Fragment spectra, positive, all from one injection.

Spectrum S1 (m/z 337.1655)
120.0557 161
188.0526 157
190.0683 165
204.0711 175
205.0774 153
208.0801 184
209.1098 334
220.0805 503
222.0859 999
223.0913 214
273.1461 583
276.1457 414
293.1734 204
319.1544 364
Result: Precursor loses H2O to 319.1544. No confident formula. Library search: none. tR 184 s.

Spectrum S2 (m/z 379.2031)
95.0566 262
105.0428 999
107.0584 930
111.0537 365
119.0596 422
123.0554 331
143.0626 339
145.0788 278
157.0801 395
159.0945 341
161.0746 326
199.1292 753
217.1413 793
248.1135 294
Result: Ion formula probably C23H27N2O3+. Much of the strong signal is not assigned to this ion. tR 188 s.

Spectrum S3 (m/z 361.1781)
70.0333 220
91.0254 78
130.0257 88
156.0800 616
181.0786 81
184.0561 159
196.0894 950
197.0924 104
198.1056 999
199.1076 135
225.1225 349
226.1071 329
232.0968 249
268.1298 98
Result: By mass alone: 156.0800 C11H10N+. No confident formula. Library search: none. tR 189 s.

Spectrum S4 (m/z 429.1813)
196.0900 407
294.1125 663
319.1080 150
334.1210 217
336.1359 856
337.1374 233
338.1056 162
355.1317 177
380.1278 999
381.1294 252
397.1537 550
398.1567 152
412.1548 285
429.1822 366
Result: Precursor loses NH3 to 412.1548, CH4O to 397.1537. Formula candidates: C18H29N4O6S+ (79% of fragment height). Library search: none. tR 190 s.

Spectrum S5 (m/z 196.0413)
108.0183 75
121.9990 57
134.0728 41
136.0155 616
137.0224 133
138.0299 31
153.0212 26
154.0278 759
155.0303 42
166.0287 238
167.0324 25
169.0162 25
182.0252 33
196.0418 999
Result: Reads as calcium adduct ion (CaC9H11NNa+). Confidence 0.61. tR 189 s.

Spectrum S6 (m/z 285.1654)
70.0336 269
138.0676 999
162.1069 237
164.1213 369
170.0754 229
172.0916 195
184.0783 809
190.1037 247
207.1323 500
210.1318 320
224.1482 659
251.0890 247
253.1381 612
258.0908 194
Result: Precursor loses CH4O to 253.1381, C2H5NO2 to 210.1318. No confident formula. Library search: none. tR 183 s.

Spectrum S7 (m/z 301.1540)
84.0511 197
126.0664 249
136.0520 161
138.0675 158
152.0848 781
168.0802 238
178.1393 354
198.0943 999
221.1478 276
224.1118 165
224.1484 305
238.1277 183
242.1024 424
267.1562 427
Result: No confident formula. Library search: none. tR 190 s.

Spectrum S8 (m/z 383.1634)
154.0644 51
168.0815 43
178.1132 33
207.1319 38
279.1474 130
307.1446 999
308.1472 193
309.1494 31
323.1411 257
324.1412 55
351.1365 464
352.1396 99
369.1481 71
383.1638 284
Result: Precursor loses CH4O to 351.1365, C2H4O2 to 323.1411. No confident formula. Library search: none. tR 185 s.

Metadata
Source given for the study: Several mushrooms species
MS platform: impact HD
Setting: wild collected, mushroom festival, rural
Extract: methanol
Material: mushroom fruiting body tissue
Study: Mount Pisgah Mushrooms 2019 Samples
